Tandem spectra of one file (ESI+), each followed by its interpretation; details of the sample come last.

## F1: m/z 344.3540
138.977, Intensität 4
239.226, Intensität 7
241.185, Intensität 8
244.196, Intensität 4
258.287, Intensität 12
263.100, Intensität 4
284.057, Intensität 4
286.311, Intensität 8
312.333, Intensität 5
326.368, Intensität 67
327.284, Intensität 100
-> Best ion formula, uncertain: C21H46NO2+. Much of the strong signal is not assigned to this ion. Elutes at 11.2 min.

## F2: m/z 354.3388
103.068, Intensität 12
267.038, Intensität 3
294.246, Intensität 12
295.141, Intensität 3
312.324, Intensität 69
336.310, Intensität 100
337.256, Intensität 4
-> Best ion formula, uncertain: C22H44NO2+. A better scan would help confirm this. Much of the strong signal is not assigned to this ion. Elutes at 10.8 min.

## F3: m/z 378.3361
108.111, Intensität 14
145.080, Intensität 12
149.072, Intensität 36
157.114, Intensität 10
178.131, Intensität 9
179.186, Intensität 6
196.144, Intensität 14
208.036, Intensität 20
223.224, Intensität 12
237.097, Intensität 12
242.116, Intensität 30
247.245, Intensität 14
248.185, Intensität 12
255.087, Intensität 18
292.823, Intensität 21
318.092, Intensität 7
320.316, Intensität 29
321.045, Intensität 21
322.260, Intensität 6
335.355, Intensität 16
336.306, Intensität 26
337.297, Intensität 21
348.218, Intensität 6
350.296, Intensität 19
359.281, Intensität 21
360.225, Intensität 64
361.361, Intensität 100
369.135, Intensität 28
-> Best ion formula, uncertain: C22H45NNaO2+. Another ion of the same compound would help confirm this. Much of the strong signal is not assigned to this ion. Elutes at 11.1 min.

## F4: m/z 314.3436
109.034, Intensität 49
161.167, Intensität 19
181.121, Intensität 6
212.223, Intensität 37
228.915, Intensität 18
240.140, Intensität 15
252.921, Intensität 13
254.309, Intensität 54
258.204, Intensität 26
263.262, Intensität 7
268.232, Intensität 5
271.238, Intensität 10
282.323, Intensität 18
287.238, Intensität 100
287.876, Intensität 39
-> Best ion formula, uncertain: C20H44NO+. A better scan would help confirm this. Much of the strong signal is not assigned to this ion. Elutes at 11.2 min.

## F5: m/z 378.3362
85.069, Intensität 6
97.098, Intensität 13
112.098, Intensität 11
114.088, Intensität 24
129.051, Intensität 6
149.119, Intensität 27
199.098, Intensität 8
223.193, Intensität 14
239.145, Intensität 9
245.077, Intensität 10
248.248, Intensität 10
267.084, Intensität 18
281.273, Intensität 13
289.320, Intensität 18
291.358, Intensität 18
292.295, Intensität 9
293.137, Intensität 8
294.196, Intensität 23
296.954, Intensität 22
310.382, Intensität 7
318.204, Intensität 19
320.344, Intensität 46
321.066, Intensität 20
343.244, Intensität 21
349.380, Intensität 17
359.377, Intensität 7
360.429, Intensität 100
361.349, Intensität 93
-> Best ion formula, uncertain: C22H45NNaO2+. Another ion of the same compound would help confirm this. Much of the strong signal is not assigned to this ion. Elutes at 11.3 min.

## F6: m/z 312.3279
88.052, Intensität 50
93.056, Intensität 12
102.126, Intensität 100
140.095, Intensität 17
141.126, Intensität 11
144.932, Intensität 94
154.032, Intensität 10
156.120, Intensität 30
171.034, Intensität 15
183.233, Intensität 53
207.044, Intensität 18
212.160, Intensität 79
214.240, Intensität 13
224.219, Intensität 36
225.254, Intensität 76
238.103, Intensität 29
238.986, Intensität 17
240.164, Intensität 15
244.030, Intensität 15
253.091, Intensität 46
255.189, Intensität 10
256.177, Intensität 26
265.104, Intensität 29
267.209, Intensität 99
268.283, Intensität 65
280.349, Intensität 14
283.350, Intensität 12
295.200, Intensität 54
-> Composition C20H42NO+; not identified further. A better scan would help confirm this. Much of the strong signal is not assigned to this ion. Elutes at 10.7 min.

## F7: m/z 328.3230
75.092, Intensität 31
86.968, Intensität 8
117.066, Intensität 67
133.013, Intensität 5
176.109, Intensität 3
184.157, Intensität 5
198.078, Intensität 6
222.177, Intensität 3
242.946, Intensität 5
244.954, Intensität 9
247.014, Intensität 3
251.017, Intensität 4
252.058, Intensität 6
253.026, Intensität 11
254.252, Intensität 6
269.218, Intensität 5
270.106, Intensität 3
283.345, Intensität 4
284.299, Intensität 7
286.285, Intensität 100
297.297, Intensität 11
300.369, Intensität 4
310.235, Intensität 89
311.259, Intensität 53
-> Best ion formula, uncertain: C20H42NO2+. Much of the strong signal is not assigned to this ion. Elutes at 10.8 min.

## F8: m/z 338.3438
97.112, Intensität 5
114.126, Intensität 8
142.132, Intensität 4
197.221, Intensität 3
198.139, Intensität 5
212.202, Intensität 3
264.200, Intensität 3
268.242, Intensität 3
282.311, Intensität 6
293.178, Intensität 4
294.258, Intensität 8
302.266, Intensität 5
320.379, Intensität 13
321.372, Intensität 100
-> Best ion formula, uncertain: C22H44NO+. Another ion of the same compound would help confirm this. Much of the strong signal is not assigned to this ion. Elutes at 11.0 min.

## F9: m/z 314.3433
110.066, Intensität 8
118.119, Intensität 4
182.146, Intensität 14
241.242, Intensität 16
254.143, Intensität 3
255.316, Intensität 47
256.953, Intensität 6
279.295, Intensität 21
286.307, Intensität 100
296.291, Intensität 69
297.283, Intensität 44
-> Best ion formula, uncertain: C20H44NO+. A better scan would help confirm this. Much of the strong signal is not assigned to this ion. Elutes at 10.9 min.

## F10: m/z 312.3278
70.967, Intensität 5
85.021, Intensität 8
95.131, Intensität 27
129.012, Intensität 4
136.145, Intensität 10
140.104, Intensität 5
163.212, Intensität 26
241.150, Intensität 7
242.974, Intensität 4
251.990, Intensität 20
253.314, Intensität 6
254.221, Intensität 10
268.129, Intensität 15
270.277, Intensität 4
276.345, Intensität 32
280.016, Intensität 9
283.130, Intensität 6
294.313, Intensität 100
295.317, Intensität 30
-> Best ion formula, uncertain: C20H42NO+. A better scan would help confirm this. Much of the strong signal is not assigned to this ion. Elutes at 11.1 min.

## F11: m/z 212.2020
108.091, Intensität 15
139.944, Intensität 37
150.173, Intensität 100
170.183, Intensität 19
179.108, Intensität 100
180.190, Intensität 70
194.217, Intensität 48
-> Best ion formula, uncertain: C13H26NO+. Much of the strong signal is not assigned to this ion. Elutes at 10.8 min.

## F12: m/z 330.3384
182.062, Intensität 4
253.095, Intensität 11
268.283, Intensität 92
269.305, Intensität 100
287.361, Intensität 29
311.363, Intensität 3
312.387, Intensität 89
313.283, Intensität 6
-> Composition C20H44NO2+; not identified further. A better scan would help confirm this. Much of the strong signal is not assigned to this ion. Elutes at 10.8 min.

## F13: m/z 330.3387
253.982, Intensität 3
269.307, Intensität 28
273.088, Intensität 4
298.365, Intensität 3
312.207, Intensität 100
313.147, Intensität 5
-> Best ion formula, uncertain: C20H44NO2+. Much of the strong signal is not assigned to this ion. Elutes at 11.1 min.

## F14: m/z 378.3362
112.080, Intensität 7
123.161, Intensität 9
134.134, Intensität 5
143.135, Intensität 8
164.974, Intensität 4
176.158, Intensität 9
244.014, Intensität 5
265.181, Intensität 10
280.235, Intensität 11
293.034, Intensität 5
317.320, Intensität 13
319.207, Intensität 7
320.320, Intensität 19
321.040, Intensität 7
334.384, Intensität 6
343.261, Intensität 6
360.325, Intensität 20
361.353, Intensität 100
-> Composition C22H45NNaO2+; not identified further. Another ion of the same compound would help confirm this. Much of the strong signal is not assigned to this ion. Elutes at 10.7 min.

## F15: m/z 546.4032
117.885, Intensität 8
121.065, Intensität 25 [C8H9O+]
133.087, Intensität 100
147.082, Intensität 10
165.092, Intensität 41 [C10H13O2+]
177.113, Intensität 21
187.205, Intensität 5
209.119, Intensität 19 [C12H17O3+]
210.966, Intensität 6
247.208, Intensität 47 [C17H27O+]
258.050, Intensität 5
259.773, Intensität 7
260.116, Intensität 5
291.233, Intensität 67 [C19H31O2+]
335.260, Intensität 7
403.232, Intensität 22
521.941, Intensität 7
-> [M+NH4]+ of C29H52O8; a weak lead is CCCCCCCCCc1ccc(OCCOCCOCCOCCOCCOCCOCCO)cc1 or something close to it. Confidence 0.51. Elutes at 10.8 min.
Ranked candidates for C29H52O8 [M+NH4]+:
- 21% CCCCCCCCCc1ccc(OCCOCCOCCOCCOCCOCCOCCO)cc1
- 17% CCCCCCC(C)(C)c1ccc(OCCOCCOCCOCCOCCOCCOCCO)cc1
- 62% none of these

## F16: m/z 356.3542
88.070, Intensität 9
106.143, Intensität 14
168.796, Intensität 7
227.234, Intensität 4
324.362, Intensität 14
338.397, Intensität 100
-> Composition C22H46NO2+; not identified further. Much of the strong signal is not assigned to this ion. Elutes at 11.2 min.

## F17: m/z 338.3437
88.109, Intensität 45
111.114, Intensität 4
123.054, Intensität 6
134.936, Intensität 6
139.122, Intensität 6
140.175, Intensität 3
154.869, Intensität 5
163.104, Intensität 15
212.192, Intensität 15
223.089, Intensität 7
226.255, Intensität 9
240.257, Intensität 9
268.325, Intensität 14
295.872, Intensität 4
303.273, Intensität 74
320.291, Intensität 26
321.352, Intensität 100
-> Best ion formula, uncertain: C22H44NO+. A better scan would help confirm this. Much of the strong signal is not assigned to this ion. Elutes at 10.9 min.

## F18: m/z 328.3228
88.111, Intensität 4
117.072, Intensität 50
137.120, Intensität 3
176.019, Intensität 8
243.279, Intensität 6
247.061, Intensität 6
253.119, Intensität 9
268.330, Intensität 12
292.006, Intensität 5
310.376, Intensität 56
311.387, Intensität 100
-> Composition C20H42NO2+; not identified further. Much of the strong signal is not assigned to this ion. Elutes at 11.2 min.

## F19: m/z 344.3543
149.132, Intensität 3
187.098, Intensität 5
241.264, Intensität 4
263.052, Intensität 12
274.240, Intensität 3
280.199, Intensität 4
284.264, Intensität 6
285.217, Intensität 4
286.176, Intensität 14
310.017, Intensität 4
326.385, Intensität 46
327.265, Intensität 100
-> Best ion formula, uncertain: C21H46NO2+. A better scan would help confirm this. Much of the strong signal is not assigned to this ion. Elutes at 10.9 min.

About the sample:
Organism or sample type: Homo sapiens
Instrument: LTQ Orbitrap Velos
Run details: material: cells; time: 48 h; strain: HEK293T
Dataset: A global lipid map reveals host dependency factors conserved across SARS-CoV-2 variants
